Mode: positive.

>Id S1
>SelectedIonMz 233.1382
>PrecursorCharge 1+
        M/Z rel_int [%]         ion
    87.0444         100   C4H7O2+
    69.0339          18    C4H5O+
   105.0548          15   C4H9O3+
Assignment: C11H21O5+; most likely C11H20O5 as [M+H]+. No structure assigned. It comes off at 7.0 min.
Possible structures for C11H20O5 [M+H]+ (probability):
0.10 CC(O)CC(=O)OC(C)CC(=O)OC(C)C (in silico)
0.90 none of these

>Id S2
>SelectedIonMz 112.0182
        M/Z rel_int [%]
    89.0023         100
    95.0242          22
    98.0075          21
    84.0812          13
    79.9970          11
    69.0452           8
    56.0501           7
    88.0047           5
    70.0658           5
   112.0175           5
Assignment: No formula scored well. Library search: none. It comes off at 6.9 min.

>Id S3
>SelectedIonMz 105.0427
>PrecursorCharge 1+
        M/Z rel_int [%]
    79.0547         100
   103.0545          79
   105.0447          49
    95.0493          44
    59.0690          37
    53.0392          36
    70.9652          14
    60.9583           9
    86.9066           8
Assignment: No formula scored well. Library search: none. It comes off at 7.1 min.

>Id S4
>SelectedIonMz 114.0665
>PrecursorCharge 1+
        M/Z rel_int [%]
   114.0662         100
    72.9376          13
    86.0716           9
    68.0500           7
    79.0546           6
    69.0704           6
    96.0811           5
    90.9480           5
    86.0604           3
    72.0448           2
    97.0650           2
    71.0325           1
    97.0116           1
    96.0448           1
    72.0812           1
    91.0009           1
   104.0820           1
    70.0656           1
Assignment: Ion formula C4H8N3O+; adduct and structure open. A better scan would help confirm this. It comes off at 7.2 min.

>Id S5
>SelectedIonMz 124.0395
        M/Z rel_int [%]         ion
   124.0393         100 C6H6NO2+ precursor
    96.0446          14   C5H6NO+
    80.0499          11    C5H6N+
    83.0608           7
   107.0604           3
    78.0342           2    C5H4N+
    81.0531           2
   112.0394           1
Assignment: [M+H]+ of C6H5NO2; probably nicotinic acid, O=C(O)c1cccnc1 or a near isomer. Class: Pyridines and derivatives. It comes off at 7.0 min.
Possible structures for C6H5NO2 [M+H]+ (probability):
0.36 nicotinic acid, O=C(O)c1cccnc1
0.07 Isonicotinic acid, O=C(O)c1ccncc1
0.03 1,4-dihydrofuro[3,4-b]pyrrol-6-one, O=C1OCc2cc[nH]c21
0.54 none of these

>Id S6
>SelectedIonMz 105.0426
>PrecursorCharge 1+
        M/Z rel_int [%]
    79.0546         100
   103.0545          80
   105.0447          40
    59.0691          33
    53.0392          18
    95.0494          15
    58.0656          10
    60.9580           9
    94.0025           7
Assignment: No formula scored well. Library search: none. It comes off at 6.9 min.

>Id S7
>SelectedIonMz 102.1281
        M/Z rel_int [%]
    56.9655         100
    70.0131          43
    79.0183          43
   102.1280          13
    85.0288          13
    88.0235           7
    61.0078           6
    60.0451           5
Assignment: No formula scored well. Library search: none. It comes off at 7.0 min.

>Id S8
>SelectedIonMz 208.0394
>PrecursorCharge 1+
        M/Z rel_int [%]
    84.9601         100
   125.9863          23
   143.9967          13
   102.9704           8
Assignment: Reads as inorganic or metal-containing ion. It comes off at 7.1 min.

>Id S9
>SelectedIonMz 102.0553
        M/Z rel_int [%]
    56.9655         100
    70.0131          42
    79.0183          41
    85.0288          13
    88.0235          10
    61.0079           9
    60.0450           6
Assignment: Tentative composition C4H8NO2+. Some main peaks are unassigned, so the spectrum may be mixed. It comes off at 7.0 min.

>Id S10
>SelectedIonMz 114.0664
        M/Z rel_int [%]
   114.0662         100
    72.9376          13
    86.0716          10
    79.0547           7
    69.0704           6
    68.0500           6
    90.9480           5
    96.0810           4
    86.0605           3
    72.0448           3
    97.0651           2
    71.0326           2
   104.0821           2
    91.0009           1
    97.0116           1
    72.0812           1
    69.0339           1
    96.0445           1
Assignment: Ion formula C4H8N3O+; adduct and structure open. It comes off at 7.0 min.

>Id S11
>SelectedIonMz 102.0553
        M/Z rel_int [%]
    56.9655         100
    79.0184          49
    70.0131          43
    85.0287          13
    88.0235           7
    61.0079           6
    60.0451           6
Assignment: Tentative composition C4H8NO2+. Some main peaks are unassigned, so the spectrum may be mixed. It comes off at 7.1 min.

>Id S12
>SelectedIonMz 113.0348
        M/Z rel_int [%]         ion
   113.0346         100 C4H5N2O2+ precursor
    70.0293          44   C3H4NO+
    96.0083          28  C4H2NO2+
    69.0340           6
    70.0657           6
    95.0242           4  C4H3N2O+
    90.0010           3
    96.0446           2
    96.0810           2
Assignment: Likely Uracil, O=c1cc[nH]c(=O)[nH]1 (C4H4N2O2, [M+H]+). Class: Diazines. It comes off at 7.1 min.
Possible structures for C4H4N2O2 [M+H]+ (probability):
0.79 Uracil, O=c1cc[nH]c(=O)[nH]1
0.21 none of these

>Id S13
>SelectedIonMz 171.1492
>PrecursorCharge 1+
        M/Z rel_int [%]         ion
    72.0449         100   C3H6NO+
   171.1488          99 C9H19N2O+ precursor
    89.0713          87  C3H9N2O+
    88.9529          71
    83.0859          27    C6H11+
    84.0447          26   C4H6NO+
   130.0497          24
    55.0549          22     C4H7+
    85.0288          13
    69.0704          10     C5H9+
    83.0495           9    C5H7O+
   106.9631           7
   129.9787           6
   111.0438           4
Assignment: [M+H]+ of C9H18N2O; best candidate, uncertain: 3-Cyclohexyl-1,1-dimethylurea, CN(C)C(=O)NC1CCCCC1. It comes off at 7.0 min.
Possible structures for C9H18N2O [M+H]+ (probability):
0.55 3-Cyclohexyl-1,1-dimethylurea, CN(C)C(=O)NC1CCCCC1
0.45 none of these

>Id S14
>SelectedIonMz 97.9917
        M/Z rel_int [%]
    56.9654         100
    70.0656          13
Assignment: Reads as inorganic or metal-containing ion. A better scan would help confirm this. It comes off at 7.1 min.

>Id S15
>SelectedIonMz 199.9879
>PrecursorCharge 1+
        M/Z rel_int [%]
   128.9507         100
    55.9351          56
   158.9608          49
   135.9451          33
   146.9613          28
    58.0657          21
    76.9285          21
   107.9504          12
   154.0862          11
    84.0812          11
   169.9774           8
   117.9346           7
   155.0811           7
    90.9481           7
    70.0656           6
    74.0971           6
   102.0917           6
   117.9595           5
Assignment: Reads as inorganic or metal-containing ion. It comes off at 7.0 min.

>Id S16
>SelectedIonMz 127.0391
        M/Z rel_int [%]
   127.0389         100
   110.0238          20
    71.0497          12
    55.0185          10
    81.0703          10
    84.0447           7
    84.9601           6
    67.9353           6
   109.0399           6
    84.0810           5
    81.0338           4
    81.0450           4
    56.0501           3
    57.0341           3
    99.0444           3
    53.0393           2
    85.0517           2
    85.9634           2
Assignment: Losses from the precursor: CO to 99.0444, CH2O2 to 81.0338, C2H2O3 to 53.0393. Small ions: 99.0444 C5H7O2+, 81.0450 C4H5N2+, 81.0338 C5H5O+. No formula scored well. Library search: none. It comes off at 7.1 min.

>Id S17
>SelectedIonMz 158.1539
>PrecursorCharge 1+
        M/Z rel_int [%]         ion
   158.1537         100 C9H20NO+ precursor
   112.0758          44
   102.0916          29  C5H12NO+
   112.1121          26   C7H14N+
    57.0705          15     C4H9+
    70.0657          14    C4H8N+
    58.0658          11    C3H8N+
    74.0242           9
   140.0702           9
   113.0596           8
    98.0601           7
    84.0810           7   C5H10N+
    67.0547           7     C5H7+
   116.0706           6
    84.0448           6
    95.0856           5    C7H11+
    69.0704           5     C5H9+
    90.9767           5
Assignment: Tentative composition C9H20NO+. It comes off at 6.9 min.

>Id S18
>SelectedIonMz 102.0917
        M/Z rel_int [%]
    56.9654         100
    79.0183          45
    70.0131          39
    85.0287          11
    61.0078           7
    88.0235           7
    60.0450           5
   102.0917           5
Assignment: No formula scored well. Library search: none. It comes off at 7.1 min.

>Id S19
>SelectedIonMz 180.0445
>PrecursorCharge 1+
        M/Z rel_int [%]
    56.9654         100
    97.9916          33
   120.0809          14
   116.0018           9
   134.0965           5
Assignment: Probably not a sample metabolite as such: calcium adduct ion, CaC6H10N3O+. It comes off at 6.9 min.

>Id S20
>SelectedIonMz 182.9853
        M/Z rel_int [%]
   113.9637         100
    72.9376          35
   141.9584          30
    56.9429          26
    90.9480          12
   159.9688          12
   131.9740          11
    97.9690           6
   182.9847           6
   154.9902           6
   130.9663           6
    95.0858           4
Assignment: Reads as inorganic or metal-containing ion. It comes off at 7.2 min.

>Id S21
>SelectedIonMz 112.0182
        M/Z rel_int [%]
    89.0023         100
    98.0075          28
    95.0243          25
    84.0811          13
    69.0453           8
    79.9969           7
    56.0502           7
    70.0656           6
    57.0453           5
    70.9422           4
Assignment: No formula scored well. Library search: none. It comes off at 7.1 min.

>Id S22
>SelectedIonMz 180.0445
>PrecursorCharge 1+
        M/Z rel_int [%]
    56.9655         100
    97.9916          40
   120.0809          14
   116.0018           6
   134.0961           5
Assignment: Probably not a sample metabolite as such: calcium adduct ion, CaC6H10N3O+. It comes off at 7.1 min.

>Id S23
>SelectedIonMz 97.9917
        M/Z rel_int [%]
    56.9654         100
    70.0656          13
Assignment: Reads as inorganic or metal-containing ion. A better scan would help confirm this. It comes off at 6.9 min.

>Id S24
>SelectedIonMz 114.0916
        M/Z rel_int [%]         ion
   114.0913         100 C6H12NO+ precursor
    72.9376          20
    86.0716          15
    79.0546          11     C6H7+
    68.0500          10    C4H6N+
    69.0704           8     C5H9+
    96.0810           8   C6H10N+
    90.9479           7
    86.0604           5   C4H8NO+
    72.0450           4   C3H6NO+
    97.0651           3    C6H9O+
   104.0820           2
    97.0113           2
    71.0327           2
    96.0445           2
    72.0813           2   C4H10N+
    91.0010           1
    55.0185           1    C3H3O+
Assignment: [M+H]+ of C6H11NO; best candidate, uncertain: Caprolactam, OC1=NCCCCC1. It comes off at 7.1 min.
Possible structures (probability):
0.68 Caprolactam, OC1=NCCCCC1 as [M+H]+
0.04 Aminocaproic acid, NCCCCCC(=O)O as [M+H-H2O]+
0.28 none of these

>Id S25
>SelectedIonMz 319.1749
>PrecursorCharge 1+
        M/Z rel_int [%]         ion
    69.0340         100    C4H5O+
    87.0444          78   C4H7O2+
   155.0698          10  C8H11O3+
   105.0547           8   C4H9O3+
   173.0804           8  C8H13O4+
   147.1014           4  C7H15O3+
Assignment: C15H27O7+; most likely C15H26O7 as [M+H]+. No structure assigned. Class: Carboxylic acids and derivatives. It comes off at 6.9 min.
Possible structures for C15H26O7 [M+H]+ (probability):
0.18 CC(O)CC(=O)OC(C)CC(=O)OC(C)CC(=O)OC(C)C (in silico)
0.82 none of these

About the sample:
Acquired on: Q Exactive Plus
This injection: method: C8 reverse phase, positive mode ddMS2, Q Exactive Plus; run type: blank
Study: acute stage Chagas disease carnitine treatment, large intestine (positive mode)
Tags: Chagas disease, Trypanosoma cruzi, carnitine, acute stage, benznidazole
